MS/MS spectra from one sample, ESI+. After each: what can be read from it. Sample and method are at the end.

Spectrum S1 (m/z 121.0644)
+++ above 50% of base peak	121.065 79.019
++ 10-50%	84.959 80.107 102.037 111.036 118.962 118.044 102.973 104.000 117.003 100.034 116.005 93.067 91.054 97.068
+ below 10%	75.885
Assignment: Precursor loses CH2O to 91.054. Fragments with one fitting formula: 91.054 C7H7+. Observed at 106 s.

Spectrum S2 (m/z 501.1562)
+++ above 50% of base peak	501.155 [C20H30NaO13+ precursor]
++ 10-50%	185.082 [C9H13O4+] 183.102 [C10H15O3+] 299.146 314.050 309.091 109.102 [C8H13+] 331.085 228.095 151.045 288.117 294.124 365.141 467.135 186.115 211.058 [C8H12NaO5+] 315.111 381.103 97.068 429.179
+ below 10%	105.039 140.931
Assignment: Ion formula probably C20H30NaO13+. Another ion of the same compound would help confirm this. Observed at 127 s.

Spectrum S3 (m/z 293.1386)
+++ above 50% of base peak	203.071 [C12H11O3+ (loss of C4H10O2)] 173.060 [C11H9O2+] 215.106 [C14H15O2+ (loss of C2H6O3)] 133.051 [C5H9O4+] 233.114 275.129 [C16H19O4+ (loss of H2O)] 215.068 257.116 [C16H17O3+ (loss of 2 H2O)] 145.052 97.029 [C5H5O2+] 233.081 [C13H13O4+ (loss of C3H8O)] 115.039 [C5H7O3+] 145.065 [C10H9O+]
++ 10-50%	197.099 293.137 [C16H21O5+ precursor] 245.115 185.095 [C13H13O+] 169.065 171.080 [C12H11O+] 174.065 145.059 276.135
Assignment: Ion formula probably C16H21O5+. Observed at 155 s.

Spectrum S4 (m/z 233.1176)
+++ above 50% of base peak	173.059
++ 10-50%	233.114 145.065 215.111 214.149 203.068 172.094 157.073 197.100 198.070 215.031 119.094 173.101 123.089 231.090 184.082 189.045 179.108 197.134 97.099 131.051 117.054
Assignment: Composition C14H17O3+; not identified further. Observed at 158 s.

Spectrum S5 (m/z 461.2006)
+++ above 50% of base peak	133.086 [C6H13O3+] 459.282
++ 10-50%	177.112 [C8H17O4+] 149.060 [C9H9O2+] 221.137 [C10H21O5+] 133.050 [C5H9O4+] 245.119 [C15H17O3+] 107.049 [C7H7O+] 191.102 89.057 203.067 191.070 [C11H11O3+] 225.116 215.103 263.124 115.040 [C5H7O3+] 163.062 [C6H11O5+] 173.094 209.117 [C12H17O3+] 305.095 137.059 [C8H9O2+] 178.112
Assignment: Likely CC(CCc1ccc(O)cc1)OC1OC(COC2OCC(O)(CO)C2O)C(O)C(O)C1O or a close isomer (C21H32O11, [M+H]+). A better scan would help confirm this. Observed at 164 s.

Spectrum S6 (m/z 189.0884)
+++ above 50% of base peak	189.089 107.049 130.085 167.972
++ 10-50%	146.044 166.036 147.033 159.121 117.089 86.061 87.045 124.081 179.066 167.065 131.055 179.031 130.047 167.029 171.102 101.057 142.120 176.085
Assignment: Ion formula probably C10H14NaO2+. Another ion of the same compound would help confirm this. Some main peaks are unassigned, so the spectrum may be mixed. Observed at 173 s.

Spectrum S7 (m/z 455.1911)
+++ above 50% of base peak	127.039 [C6H7O3+] 145.050 [C6H9O4+]
++ 10-50%	103.039 [C4H7O3+] 107.049 [C7H7O+] 227.090 [C11H15O5+] 271.080 [C12H15O7+] 181.048 149.096 [C10H13O+] 187.061 [C8H11O5+] 151.043 455.195 [C22H31O10+ precursor] 109.027 [C6H5O2+] 85.029 [C4H5O2+] 289.090 [C12H17O8+] 267.157 [C15H23O4+] 453.240 169.049 [C8H9O4+] 453.282 275.092 [C15H15O5+]
+ below 10%	268.160 232.070 209.079
Assignment: Ion formula probably C22H31O10+. Observed at 180 s.

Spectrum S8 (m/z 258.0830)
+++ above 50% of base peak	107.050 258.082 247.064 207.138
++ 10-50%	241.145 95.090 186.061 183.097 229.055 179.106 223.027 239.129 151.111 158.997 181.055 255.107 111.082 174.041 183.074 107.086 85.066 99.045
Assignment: Fragments with one fitting formula: 111.082 C7H11O+, 107.086 C8H11+, 85.066 C5H9O+. Observed at 199 s.

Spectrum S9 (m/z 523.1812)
+++ above 50% of base peak	181.050 [C9H9O4+]
++ 10-50%	343.102 [C15H19O9+] 199.060 [C9H11O5+] 182.052
+ below 10%	155.071 [C8H11O3+] 325.090 [C15H17O8+] 137.060 [C8H9O2+] 280.150 521.281
Assignment: C25H31O12+; most likely C25H30O12 as [M+H]+. No structure assigned. Observed at 215 s.

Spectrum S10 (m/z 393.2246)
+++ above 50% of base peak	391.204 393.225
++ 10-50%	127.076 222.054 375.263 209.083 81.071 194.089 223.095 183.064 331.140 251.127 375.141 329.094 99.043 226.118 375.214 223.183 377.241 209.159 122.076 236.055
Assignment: Precursor loses H2O to 375.214. Fragments with one fitting formula: 81.071 C6H9+. Observed at 231 s.

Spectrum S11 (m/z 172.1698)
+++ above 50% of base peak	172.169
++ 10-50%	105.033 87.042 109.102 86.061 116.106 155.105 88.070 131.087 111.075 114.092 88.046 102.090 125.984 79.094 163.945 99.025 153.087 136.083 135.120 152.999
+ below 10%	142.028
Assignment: C10H22NO+; most likely C10H21NO as [M+H]+. No structure assigned. Some main peaks are unassigned, so the spectrum may be mixed. Observed at 293 s.

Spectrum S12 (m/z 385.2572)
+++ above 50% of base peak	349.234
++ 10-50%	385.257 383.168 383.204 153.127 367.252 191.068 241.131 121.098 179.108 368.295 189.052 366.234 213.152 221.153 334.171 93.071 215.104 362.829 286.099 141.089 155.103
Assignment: Ion formula probably C21H37O6+. A better scan would help confirm this. Some main peaks are unassigned, so the spectrum may be mixed. Observed at 294 s.

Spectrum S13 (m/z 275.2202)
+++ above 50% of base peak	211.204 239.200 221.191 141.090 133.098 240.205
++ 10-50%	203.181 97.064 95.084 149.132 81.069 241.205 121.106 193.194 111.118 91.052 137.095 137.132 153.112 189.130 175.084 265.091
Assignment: Ion formula probably C15H31O4+. A better scan would help confirm this. Some main peaks are unassigned, so the spectrum may be mixed. Observed at 305 s.

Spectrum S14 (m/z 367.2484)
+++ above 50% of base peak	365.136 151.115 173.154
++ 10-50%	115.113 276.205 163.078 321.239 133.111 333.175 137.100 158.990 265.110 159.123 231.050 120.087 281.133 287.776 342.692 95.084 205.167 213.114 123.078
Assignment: Ion formula probably C21H35O5+. Some main peaks are unassigned, so the spectrum may be mixed. Observed at 324 s.

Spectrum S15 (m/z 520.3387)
+++ above 50% of base peak	184.074 [C5H15NO4P+]
++ 10-50%	520.337 [C26H51NO7P+ precursor] 360.273 518.323 361.209
+ below 10%	502.323 261.112 149.058 [C9H9O2+] 125.000 [C2H6O4P+] 337.136 199.132 [C11H19O3+] 110.112 117.091 [C6H13O2+] 455.330 518.281 345.108 163.074 [C10H11O2+] 364.717 147.120 106.077 468.813 307.182
Assignment: Ion formula probably C26H51NO7P+. Observed at 342 s.

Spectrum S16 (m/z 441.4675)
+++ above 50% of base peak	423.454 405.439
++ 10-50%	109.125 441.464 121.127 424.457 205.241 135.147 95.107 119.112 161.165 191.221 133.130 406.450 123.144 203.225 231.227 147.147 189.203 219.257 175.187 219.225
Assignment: Precursor loses H2O to 423.454. Fragments with one fitting formula: 161.165 C8H21N2O+. Observed at 461 s.

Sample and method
Source: Homo sapiens
Instrument: maXis (Bruker Daltonics maXis series)
Preparation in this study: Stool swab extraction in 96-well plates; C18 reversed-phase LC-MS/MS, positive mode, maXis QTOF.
Sample: material: human stool
Project: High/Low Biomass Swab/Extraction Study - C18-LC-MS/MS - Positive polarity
